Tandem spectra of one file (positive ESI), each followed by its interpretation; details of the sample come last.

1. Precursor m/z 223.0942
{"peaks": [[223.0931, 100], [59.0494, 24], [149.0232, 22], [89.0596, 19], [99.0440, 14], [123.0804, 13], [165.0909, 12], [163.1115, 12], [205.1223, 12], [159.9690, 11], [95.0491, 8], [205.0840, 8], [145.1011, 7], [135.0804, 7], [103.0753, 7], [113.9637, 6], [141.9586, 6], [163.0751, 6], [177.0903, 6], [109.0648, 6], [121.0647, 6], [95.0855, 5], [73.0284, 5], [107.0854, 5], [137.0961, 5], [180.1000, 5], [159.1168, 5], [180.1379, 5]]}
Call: Ion formula probably C10H16NaO4+. The call may need more than this one scan. (p = 0.68). Elutes at 1.8 min.

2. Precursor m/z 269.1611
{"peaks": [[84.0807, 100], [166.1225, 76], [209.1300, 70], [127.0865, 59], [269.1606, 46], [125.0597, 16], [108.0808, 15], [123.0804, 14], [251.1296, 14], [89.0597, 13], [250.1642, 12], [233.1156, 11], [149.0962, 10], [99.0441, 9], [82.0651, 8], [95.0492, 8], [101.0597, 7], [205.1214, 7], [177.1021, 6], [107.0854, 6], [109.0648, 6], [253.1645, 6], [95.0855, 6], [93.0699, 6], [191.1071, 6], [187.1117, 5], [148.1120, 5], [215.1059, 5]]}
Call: By mass alone: 166.1225 C10H16NO+, 127.0865 C6H11N2O+, 84.0807 C5H10N+. Commonly read as 84.0807 (lysine or pipecolate immonium), though other structures fit. Elutes at 1.9 min.

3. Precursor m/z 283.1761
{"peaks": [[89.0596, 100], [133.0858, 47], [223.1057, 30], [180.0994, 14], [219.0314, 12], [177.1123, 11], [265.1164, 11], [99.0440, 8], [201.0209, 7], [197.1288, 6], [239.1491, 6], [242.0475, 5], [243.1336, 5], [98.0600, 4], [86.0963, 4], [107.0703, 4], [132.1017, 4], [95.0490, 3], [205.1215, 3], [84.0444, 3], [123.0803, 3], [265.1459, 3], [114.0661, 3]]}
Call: Ion formula probably C12H27O7+. A better scan would help confirm this. (p = 0.52). Elutes at 1.9 min.
Possible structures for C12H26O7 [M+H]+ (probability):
40% Hexaethylene glycol, OCCOCCOCCOCCOCCOCCO
60% other

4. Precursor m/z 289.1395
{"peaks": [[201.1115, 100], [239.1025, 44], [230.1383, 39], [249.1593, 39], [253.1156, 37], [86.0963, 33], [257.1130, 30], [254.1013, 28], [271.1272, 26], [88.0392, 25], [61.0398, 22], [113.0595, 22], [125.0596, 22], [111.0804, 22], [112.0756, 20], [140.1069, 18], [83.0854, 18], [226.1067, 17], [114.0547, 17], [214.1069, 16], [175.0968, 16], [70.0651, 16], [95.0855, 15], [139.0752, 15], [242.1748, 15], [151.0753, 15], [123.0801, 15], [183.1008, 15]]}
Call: Fragment formulas: 239.1025 C11H15N2O4+, 201.1115 C10H17O4+. Ion formula probably C12H21N2O6+. (p = 0.66). Elutes at 1.9 min.

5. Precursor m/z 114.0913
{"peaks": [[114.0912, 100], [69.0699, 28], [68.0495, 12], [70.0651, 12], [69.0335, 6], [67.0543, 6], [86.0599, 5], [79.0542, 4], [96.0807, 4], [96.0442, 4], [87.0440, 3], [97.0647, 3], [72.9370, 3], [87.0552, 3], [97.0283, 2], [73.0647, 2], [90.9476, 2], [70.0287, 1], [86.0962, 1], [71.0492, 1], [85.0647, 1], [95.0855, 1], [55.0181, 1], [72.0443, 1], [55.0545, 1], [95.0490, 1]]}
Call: Assigned ions: 70.0651 C4H8N+, 69.0699 C5H9+, 69.0335 C4H5O+, 68.0495 C4H6N+. Ion C6H12NO+, likely [M+H]+ of C6H11NO; structure open. (p = 0.75). Elutes at 1.9 min.
Possible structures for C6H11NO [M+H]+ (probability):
18% Caprolactam, OC1=NCCCCC1
82% other

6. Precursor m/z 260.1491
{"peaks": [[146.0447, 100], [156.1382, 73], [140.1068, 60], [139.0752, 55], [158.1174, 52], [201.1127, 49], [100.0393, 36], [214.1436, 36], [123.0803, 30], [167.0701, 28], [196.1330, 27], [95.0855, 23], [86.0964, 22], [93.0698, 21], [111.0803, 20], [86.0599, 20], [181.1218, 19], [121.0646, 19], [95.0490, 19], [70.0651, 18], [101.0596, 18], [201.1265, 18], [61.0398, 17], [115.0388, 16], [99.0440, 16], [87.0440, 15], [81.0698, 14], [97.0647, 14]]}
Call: Fragment formulas: 156.1382 C9H18NO+, 146.0447 C5H8NO4+, 140.1068 C8H14NO+. Ion C12H22NO5+, likely [M+H]+ of C12H21NO5; structure open. (p = 0.84). Elutes at 1.9 min.

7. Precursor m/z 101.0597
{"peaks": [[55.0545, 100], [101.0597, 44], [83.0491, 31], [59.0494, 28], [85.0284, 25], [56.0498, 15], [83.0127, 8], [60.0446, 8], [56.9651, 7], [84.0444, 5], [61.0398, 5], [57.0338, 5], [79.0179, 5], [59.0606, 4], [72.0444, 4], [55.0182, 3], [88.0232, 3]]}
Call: Peaks explained: 85.0284 C4H5O2+, 83.0491 C5H7O+, 59.0494 C3H7O+, 55.0545 C4H7+. Tentatively 5-valerolactone, O=C1CCCCO1 or a related isomer (C5H8O2, [M+H]+). (p = 0.52). Elutes at 1.9 min.
Possible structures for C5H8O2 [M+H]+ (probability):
27% 5-valerolactone, O=C1CCCCO1
6% Gamma-Valerolactone, CC1CCC(=O)O1
4% 4-pentenoic acid, C=CCCC(=O)O
63% other

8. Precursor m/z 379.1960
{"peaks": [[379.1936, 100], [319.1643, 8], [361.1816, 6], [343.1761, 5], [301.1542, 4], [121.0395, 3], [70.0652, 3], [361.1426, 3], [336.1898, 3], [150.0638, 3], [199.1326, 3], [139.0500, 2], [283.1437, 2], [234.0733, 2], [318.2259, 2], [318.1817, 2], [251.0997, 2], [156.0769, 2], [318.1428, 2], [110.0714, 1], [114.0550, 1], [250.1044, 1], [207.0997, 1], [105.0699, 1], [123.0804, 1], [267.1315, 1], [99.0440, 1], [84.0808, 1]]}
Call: Precursor loses 2 H2O to 343.1761, HNCO to 336.1898, C6H12O6 to 199.1326. By mass alone: 156.0769 C6H10N3O2+, 139.0500 C6H7N2O2+, 70.0652 C4H8N+. Commonly read as 70.0652 (proline immonium), though other structures fit. Elutes at 1.9 min.

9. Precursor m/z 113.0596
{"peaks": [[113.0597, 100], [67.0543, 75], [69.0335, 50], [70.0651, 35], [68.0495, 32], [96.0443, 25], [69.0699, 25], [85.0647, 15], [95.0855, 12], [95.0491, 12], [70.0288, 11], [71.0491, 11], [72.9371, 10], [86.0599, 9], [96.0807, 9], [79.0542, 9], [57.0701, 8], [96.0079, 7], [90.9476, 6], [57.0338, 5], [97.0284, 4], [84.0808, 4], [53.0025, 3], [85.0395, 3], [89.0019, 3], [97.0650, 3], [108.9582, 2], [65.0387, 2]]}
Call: Precursor loses H2O to 95.0491, CO to 85.0647, CO2 to 69.0699, CH2O2 to 67.0543. By mass alone: 69.0335 C4H5O+, 68.0495 C4H6N+, 67.0543 C5H7+. Elutes at 1.9 min.

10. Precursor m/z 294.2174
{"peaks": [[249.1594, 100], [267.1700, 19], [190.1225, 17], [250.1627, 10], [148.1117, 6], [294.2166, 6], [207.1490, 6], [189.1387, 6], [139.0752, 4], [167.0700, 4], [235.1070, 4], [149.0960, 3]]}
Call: Main product ions: 249.1594 C14H21N2O2+, 207.1490 C12H19N2O+, 190.1225 C12H16NO+, 148.1117 C10H14N+. Ion C16H28N3O2+, likely [M+NH4]+ of C16H24N2O2; structure open. (p = 0.72). Elutes at 2.0 min.

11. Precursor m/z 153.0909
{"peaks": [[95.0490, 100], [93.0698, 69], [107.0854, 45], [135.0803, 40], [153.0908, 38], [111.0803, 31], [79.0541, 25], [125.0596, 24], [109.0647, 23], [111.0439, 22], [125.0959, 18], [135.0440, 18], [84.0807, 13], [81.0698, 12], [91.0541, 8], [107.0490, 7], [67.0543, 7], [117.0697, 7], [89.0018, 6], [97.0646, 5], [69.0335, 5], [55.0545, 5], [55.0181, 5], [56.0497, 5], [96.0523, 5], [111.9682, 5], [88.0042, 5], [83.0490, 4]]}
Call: Precursor loses H2O to 135.0803, C2H2O to 111.0803, CH2O2 to 107.0854, C2H4O2 to 93.0698. By mass alone: 107.0854 C8H11+, 95.0490 C6H7O+, 93.0698 C7H9+. Elutes at 2.0 min.

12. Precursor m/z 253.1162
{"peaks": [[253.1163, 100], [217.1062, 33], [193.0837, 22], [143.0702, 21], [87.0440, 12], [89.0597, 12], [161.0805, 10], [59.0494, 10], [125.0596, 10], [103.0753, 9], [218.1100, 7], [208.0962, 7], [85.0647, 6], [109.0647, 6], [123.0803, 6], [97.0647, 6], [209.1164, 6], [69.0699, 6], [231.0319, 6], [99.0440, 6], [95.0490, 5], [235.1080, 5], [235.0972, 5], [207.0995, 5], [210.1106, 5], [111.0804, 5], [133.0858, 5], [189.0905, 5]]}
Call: Precursor loses HNCO to 210.1106. By mass alone: 143.0702 C7H11O3+, 89.0597 C4H9O2+, 87.0440 C4H7O2+. Commonly read as 89.0597 (polyethylene glycol unit), though other structures fit. Elutes at 2.0 min.

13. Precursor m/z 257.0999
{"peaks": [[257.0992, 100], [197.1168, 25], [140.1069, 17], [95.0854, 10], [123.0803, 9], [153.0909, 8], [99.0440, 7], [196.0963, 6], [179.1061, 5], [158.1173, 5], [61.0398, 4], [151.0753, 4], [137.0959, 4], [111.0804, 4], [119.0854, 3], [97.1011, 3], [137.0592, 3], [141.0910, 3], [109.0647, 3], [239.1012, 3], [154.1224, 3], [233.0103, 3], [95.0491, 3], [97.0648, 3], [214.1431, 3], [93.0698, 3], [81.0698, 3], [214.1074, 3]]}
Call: Ion formula probably C10H18NaO6+. This ion alone may not settle the call. Elutes at 2.0 min.

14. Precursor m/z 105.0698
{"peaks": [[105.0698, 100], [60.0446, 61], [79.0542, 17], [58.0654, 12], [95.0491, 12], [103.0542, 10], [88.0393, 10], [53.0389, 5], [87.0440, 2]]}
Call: Composition C8H9+; not identified further. A better scan would help confirm this. Elutes at 2.0 min.

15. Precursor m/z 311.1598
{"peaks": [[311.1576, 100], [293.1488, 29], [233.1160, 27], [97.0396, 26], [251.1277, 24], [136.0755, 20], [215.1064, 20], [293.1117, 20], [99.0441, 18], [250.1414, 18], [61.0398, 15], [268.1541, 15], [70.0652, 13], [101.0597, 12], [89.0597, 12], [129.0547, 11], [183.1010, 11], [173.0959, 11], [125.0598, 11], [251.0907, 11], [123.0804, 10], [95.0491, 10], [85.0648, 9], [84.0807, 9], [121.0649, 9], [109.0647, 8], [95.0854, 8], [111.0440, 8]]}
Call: Precursor loses H2O to 293.1488, HNCO to 268.1541. By mass alone: 136.0755 C8H10NO+, 99.0441 C5H7O2+, 97.0396 C4H5N2O+. Commonly read as 136.0755 (tyrosine immonium), though other structures fit. Elutes at 2.1 min.

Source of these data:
Source given for the study: built environment
MS platform: Q Exactive
Study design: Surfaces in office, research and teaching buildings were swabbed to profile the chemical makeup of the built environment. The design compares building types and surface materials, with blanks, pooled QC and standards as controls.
Surface location: door_handle_lab
Material: metal surface swab
Method: C18 positive ESI Q Exactive Plus
Extract: 50% ethanol
Setting: research building
Data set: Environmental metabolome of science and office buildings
Tags: built environment
Accession: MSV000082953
